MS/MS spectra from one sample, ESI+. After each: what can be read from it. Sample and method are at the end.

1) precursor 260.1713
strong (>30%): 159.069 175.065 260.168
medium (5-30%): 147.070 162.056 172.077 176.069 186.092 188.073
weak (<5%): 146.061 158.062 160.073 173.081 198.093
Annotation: Reads as calcium adduct ion (CaC15H26N+). (p = 0.82). Retention 3.8 min.

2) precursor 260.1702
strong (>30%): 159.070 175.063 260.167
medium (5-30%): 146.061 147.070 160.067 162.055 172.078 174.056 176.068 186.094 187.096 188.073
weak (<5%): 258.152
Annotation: Reads as calcium adduct ion (CaC15H26N+). (p = 0.53). Retention 3.3 min.

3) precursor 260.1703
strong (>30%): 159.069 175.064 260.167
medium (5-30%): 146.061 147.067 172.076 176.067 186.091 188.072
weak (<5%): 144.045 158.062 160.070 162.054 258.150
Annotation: Reads as calcium adduct ion (CaC15H26N+). (p = 0.82). Retention 3.4 min.

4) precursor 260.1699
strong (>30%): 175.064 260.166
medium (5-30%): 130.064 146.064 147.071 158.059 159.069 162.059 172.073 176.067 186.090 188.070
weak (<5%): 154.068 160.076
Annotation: Reads as calcium adduct ion (CaC15H26N+). (p = 0.82). Retention 3.1 min.

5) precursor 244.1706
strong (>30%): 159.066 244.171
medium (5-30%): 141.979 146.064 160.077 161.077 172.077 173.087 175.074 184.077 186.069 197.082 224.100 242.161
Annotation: Ion C16H22NO+, likely [M+H]+ of C16H21NO; structure open. Retention 3.3 min.

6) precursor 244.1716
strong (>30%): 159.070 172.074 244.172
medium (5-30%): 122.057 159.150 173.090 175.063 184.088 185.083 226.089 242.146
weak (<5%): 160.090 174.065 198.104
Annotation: [M+H]+ of C16H21NO; best candidate, uncertain: HHQ, CCCCCCCc1cc(=O)c2ccccc2[nH]1. Retention 3.5 min.

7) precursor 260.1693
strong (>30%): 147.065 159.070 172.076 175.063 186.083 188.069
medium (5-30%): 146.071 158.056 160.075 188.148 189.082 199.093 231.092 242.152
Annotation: Reads as calcium adduct ion (CaC15H26N+). This scan alone may not settle the call. (p = 0.81). Retention 2.9 min.

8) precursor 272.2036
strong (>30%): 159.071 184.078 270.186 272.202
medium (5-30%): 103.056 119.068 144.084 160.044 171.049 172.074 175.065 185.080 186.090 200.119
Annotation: Ion C18H26NO+, likely [M+H]+ of C18H25NO; structure open. Retention 3.6 min.

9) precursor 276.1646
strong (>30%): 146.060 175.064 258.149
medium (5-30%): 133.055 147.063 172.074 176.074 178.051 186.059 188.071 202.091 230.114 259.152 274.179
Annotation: Reads as calcium adduct ion (CaC15H26NO+). (p = 0.58). Retention 3.4 min.

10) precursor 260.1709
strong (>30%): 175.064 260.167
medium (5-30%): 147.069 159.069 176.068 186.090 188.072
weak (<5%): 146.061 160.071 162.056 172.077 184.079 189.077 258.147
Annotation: Reads as calcium adduct ion (CaC15H26N+). (p = 0.82). Retention 3.6 min.

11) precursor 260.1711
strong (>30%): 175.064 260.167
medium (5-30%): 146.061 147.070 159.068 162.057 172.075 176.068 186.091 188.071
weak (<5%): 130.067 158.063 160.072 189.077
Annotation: Reads as calcium adduct ion (CaC15H26N+). (p = 0.82). Retention 3.6 min.

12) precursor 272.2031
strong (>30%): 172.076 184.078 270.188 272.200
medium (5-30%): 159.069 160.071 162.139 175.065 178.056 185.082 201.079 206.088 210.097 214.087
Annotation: Best ion formula, uncertain: C18H26NO+. This scan alone may not settle the call. Retention 3.4 min.

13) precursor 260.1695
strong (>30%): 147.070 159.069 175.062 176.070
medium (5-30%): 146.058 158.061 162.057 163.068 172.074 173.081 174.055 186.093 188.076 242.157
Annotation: Reads as calcium adduct ion (CaC15H26N+). This scan alone may not settle the call. (p = 0.67). Retention 3.1 min.

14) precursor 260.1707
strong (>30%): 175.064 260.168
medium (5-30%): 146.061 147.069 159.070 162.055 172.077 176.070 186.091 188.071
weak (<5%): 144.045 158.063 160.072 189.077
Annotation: Reads as calcium adduct ion (CaC15H26N+). (p = 0.70). Retention 3.4 min.

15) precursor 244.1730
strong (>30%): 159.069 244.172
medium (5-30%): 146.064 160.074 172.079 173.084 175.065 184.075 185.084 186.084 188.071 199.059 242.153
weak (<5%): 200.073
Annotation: [M+H]+ of C16H21NO: HHQ, CCCCCCCc1cc(=O)c2ccccc2[nH]1. Retention 3.6 min.

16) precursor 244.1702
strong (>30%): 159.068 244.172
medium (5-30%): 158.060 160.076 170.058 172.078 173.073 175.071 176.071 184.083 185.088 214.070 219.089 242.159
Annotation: The ion is C16H22NO+. Retention 3.4 min.

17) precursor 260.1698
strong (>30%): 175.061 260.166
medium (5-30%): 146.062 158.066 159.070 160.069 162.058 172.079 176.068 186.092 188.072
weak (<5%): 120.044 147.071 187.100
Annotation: Reads as calcium adduct ion (CaC15H26N+). (p = 0.82). Retention 2.9 min.

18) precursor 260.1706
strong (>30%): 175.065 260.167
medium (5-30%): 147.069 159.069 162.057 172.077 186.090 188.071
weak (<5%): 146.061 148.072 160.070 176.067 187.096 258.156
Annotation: Reads as calcium adduct ion (CaC15H26N+). (p = 0.82). Retention 3.5 min.

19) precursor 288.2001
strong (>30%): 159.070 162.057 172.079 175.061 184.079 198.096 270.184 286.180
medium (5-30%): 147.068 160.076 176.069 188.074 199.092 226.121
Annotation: The ion is C18H26NO2+. Retention 3.6 min.

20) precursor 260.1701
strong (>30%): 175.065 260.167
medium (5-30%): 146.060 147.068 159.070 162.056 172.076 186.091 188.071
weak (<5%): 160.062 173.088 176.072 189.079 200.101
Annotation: Reads as calcium adduct ion (CaC15H26N+). (p = 0.82). Retention 3.2 min.

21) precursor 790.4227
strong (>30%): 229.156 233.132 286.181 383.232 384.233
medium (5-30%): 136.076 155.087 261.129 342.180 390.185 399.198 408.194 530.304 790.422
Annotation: Best ion formula, uncertain: C41H56N7O9+. This scan alone may not settle the call. (p = 0.52). Retention 2.9 min.
Candidates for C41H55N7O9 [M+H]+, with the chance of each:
CCC(C)C(NC(=O)C1CCCN1C(=O)CNC(=O)C1CCCN1C(=O)C(Cc1ccccc1)NC(=O)C1CCCN1C(=O)C(N)Cc1ccc(O)cc1)C(=O)O, p=0.31
none of these, p=0.69
Fragment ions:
790.422 = C41H56N7O9+ (precursor)
233.132 = C18H17+
136.076 = C8H10NO+

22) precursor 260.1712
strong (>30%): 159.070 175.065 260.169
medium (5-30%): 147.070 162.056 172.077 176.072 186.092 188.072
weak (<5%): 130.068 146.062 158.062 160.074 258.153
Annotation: Reads as calcium adduct ion (CaC15H26N+). (p = 0.82). Retention 3.7 min.

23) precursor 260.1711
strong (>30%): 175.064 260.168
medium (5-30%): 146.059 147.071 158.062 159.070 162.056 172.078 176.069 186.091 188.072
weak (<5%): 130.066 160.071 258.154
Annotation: Reads as calcium adduct ion (CaC15H26N+). (p = 0.82). Retention 3.6 min.

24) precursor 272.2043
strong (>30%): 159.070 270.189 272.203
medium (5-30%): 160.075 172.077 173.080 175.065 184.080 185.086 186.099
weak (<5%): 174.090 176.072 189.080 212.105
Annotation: Best ion formula, uncertain: C18H26NO+. This scan alone may not settle the call. Some main peaks are unassigned, so the spectrum may be mixed. Retention 3.7 min.

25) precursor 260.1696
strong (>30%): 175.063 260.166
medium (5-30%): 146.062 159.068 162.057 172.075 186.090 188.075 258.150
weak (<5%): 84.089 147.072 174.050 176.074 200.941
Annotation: Reads as calcium adduct ion (CaC15H26N+). (p = 0.82). Retention 3.0 min.

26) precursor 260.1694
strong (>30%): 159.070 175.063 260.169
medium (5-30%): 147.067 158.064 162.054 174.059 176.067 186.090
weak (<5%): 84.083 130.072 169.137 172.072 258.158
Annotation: Reads as calcium adduct ion (CaC15H26N+). This scan alone may not settle the call. (p = 0.70). Retention 2.9 min.

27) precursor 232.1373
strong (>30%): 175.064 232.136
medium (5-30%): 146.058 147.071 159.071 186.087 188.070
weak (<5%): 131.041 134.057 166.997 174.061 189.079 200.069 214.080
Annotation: Reads as calcium adduct ion (CaC13H22N+). This scan alone may not settle the call. (p = 0.67). Retention 3.5 min.

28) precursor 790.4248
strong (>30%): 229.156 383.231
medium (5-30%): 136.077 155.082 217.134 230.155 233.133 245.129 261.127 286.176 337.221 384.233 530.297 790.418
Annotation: Best ion formula, uncertain: C41H56N7O9+. This scan alone may not settle the call. (p = 0.73). Retention 3.0 min.
Candidates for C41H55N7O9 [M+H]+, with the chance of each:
CCC(C)C(NC(=O)C1CCCN1C(=O)CNC(=O)C1CCCN1C(=O)C(Cc1ccccc1)NC(=O)C1CCCN1C(=O)C(N)Cc1ccc(O)cc1)C(=O)O, p=0.42
none of these, p=0.58
Fragment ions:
790.418 = C41H56N7O9+ (precursor)
261.127 = C19H17O+
245.129 = C14H17N2O2+
233.133 = C18H17+
230.155 = C15H20NO+
229.156 = C11H21N2O3+
217.134 = C13H17N2O+
155.082 = C7H11N2O2+
136.077 = C8H10NO+

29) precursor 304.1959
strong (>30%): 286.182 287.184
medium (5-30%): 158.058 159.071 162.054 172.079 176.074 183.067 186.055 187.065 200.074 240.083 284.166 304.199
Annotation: Best ion formula, uncertain: C18H26NO3+. Some main peaks are unassigned, so the spectrum may be mixed. Retention 3.8 min.

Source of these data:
Organism or sample type: Pseudomonas aeruginosa
Instrument: microTOF LC
Genotype: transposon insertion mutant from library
Extract: ethyl acetate/methanol
Strain: PA14
Project: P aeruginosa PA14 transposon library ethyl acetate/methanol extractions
